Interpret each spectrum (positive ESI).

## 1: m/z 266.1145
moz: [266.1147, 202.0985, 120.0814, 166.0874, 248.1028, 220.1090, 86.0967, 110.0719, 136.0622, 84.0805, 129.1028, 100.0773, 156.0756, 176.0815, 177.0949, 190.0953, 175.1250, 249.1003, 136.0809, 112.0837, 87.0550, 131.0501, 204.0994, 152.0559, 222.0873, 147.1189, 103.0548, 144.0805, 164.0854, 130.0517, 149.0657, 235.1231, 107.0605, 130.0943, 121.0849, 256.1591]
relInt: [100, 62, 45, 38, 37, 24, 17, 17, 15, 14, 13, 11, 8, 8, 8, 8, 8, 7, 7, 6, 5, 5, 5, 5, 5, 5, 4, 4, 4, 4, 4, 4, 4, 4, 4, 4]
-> Ion C12H16N3O4+, likely [M+H]+ of C12H15N3O4; structure open. A better scan would help confirm this. tR 43 s.
Annotated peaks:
84.0805 C5H10N+
86.0967 C5H12N+
87.0550 C3H7N2O+
103.0548 C8H7+
107.0605 C6H7N2+
110.0719 C5H8N3+
120.0814 C8H10N+
129.1028 C6H13N2O+
131.0501 C9H7O+
144.0805 C10H10N+
166.0874 C9H12NO2+
176.0815 C9H10N3O+
202.0985 C11H12N3O+
220.1090 C11H14N3O2+
222.0873 C10H12N3O3+
248.1028 C12H14N3O3+
266.1147 C12H16N3O4+ (precursor)

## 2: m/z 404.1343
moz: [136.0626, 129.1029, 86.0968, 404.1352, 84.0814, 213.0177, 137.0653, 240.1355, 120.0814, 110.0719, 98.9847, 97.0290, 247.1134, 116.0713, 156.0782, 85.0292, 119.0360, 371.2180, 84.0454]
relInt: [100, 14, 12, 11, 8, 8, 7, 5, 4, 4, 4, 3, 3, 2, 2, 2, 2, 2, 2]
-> Ion C14H23N5O7P+, likely [M+H]+ of C14H22N5O7P; structure open. Class: Purine nucleotides. tR 143 s.
Ranked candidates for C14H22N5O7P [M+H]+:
CCCCOC1C(OP(=O)(O)O)C(CO)OC1n1cnc2c(N)ncnc21 (in silico) (7%)
B-Factor, CCCCOP(=O)(O)OC1C(CO)OC(n2cnc3c(N)ncnc32)C1O (6%)
CCCCOP(=O)(O)OC1C(O)C(CO)OC1n1cnc2c(N)ncnc21 (in silico) (3%)
none of these (84%)
Annotated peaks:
84.0814 C5H10N+
86.0968 C5H12N+
120.0814 C8H10N+
129.1029 C6H13N2O+
136.0626 C5H6N5+
404.1352 C14H23N5O7P+ (precursor)

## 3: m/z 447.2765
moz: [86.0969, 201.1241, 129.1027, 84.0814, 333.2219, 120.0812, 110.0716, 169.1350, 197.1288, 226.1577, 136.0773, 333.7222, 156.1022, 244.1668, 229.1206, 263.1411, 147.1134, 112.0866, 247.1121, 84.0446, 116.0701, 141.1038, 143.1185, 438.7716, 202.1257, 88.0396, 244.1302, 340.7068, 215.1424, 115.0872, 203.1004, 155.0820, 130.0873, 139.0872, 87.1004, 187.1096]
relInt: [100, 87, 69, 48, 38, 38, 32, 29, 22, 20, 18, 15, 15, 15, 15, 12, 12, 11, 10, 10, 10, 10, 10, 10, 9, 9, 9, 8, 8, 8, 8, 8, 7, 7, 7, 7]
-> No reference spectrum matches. Formula: undetermined. By mass alone: 169.1350 C9H17N2O+, 147.1134 C6H15N2O2+, 141.1038 C7H13N2O+, 136.0773 C8H10NO+, 130.0873 C6H12NO2+, 120.0812 C8H10N+, 116.0701 C5H10NO2+, 115.0872 C5H11N2O+, 112.0866 C5H10N3+, 88.0396 C3H6NO2+, 86.0969 C5H12N+, 84.0814 C5H10N+, 84.0446 C4H6NO+. Often a marker: 136.0773 (tyrosine immonium), 120.0812 (phenylalanine immonium), 86.0969 (leucine or isoleucine immonium); isomers are possible. tR 145 s.

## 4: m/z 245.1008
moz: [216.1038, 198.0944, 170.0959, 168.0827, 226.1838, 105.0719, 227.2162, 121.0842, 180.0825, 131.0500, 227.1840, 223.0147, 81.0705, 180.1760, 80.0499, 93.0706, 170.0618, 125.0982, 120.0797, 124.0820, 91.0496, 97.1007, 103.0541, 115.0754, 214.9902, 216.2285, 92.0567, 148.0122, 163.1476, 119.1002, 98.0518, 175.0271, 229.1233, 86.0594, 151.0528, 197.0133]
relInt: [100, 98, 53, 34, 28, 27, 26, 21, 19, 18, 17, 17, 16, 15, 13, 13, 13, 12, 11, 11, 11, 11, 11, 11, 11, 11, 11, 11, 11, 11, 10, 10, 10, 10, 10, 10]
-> Best ion formula, uncertain: C14H14NO3+. What was isolated is the M+1 isotope of that ion. tR 194 s.

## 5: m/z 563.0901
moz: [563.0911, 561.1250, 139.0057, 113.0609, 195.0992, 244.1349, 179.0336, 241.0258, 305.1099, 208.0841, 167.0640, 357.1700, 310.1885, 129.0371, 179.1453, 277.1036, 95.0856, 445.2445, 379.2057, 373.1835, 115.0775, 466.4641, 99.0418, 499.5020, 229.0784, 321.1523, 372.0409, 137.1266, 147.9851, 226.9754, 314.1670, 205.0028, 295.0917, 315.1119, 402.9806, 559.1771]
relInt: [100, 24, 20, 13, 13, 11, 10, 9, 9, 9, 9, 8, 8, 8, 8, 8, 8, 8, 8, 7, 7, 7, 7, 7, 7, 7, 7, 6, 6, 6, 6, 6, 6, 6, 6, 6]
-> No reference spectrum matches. Formula: undetermined. By mass alone: 113.0609 C6H9O2+, 95.0856 C7H11+. tR 284 s.

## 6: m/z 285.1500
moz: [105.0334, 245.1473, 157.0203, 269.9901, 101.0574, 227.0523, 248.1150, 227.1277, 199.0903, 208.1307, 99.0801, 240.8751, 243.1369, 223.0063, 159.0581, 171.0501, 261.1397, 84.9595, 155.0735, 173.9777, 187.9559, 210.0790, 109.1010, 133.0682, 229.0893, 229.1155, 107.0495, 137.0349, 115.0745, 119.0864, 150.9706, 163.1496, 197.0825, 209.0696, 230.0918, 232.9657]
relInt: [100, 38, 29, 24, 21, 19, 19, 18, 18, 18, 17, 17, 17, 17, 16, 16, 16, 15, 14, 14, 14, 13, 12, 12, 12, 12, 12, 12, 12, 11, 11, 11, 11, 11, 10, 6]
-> Composition C18H21O3+; not identified further. A better scan would help confirm this. Some main peaks are unassigned, so the spectrum may be mixed. tR 315 s.

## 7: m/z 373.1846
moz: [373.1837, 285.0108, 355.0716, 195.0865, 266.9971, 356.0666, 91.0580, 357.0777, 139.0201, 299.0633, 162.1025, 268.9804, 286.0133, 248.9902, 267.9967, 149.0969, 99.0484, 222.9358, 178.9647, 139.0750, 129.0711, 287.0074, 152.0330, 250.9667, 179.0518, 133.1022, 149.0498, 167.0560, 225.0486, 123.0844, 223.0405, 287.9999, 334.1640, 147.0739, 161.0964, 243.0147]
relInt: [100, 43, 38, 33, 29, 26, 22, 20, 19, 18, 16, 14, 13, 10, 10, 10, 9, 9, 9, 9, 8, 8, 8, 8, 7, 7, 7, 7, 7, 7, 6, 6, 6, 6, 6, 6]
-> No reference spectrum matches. Formula: undetermined. By mass alone: 162.1025 C9H12N3+, 133.1022 C10H13+, 129.0711 C10H9+. tR 360 s.

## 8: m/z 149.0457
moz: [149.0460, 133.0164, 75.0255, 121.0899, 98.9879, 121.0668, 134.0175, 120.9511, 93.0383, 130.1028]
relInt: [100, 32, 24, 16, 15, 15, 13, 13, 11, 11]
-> Composition C6H13S2+; not identified further. A better scan would help confirm this. tR 382 s.

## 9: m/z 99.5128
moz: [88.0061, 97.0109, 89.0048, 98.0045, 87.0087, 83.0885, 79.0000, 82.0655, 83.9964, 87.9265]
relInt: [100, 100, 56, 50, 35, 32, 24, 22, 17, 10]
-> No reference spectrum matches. Formula: undetermined. tR 449 s.

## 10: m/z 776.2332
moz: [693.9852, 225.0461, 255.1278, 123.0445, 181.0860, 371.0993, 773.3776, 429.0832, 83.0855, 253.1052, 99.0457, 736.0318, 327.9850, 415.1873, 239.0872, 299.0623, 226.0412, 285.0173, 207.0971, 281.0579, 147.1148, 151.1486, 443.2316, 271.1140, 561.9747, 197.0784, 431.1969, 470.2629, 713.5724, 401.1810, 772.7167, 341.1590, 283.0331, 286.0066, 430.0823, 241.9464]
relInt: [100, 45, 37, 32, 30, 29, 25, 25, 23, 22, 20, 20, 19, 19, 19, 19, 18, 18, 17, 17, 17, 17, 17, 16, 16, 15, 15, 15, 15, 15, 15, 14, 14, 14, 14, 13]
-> Reads as siloxane background ion. A better scan would help confirm this. tR 531 s.

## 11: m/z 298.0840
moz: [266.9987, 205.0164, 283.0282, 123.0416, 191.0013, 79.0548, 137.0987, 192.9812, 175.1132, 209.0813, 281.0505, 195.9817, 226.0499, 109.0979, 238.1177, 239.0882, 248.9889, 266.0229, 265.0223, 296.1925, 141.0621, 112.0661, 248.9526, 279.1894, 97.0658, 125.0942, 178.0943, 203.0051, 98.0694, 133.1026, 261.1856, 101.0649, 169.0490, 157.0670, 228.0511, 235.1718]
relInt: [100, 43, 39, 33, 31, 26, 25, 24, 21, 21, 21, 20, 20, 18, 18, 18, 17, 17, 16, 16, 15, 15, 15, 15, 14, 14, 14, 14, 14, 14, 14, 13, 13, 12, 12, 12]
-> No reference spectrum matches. Formula: undetermined. By mass alone: 133.1026 C10H13+, 97.0658 C6H9O+, 79.0548 C6H7+. tR 545 s.

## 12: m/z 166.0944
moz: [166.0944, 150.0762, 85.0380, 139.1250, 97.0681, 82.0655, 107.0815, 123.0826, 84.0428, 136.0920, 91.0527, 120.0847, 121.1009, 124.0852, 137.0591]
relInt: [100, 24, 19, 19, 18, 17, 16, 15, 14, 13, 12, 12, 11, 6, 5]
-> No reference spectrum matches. Formula: undetermined. By mass alone: 107.0815 C3H11N2O2+, 82.0655 C5H8N+. tR 552 s.

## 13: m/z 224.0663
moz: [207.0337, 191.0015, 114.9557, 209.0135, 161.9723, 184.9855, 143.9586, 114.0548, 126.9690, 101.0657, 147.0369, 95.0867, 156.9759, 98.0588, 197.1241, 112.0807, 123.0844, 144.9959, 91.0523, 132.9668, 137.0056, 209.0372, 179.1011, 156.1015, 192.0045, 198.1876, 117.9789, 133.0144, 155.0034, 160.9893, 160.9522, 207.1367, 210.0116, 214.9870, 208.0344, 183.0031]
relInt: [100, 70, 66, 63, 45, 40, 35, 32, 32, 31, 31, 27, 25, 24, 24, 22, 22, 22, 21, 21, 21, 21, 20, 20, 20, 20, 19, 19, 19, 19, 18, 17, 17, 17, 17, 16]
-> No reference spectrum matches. Formula: undetermined. By mass alone: 114.0548 C5H8NO2+. tR 573 s.

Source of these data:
Organism: Eggerthella lenta
MS platform: maXis
Preparation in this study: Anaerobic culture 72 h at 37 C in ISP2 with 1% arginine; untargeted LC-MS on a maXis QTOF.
Run details: medium: ISP2 with 1% arginine; time: 72 h; strain: CC82BHI2; setting: anaerobic, 37 C; method: maXis
Data set: UCSF E lenta cultures of 30 isolates
MassIVE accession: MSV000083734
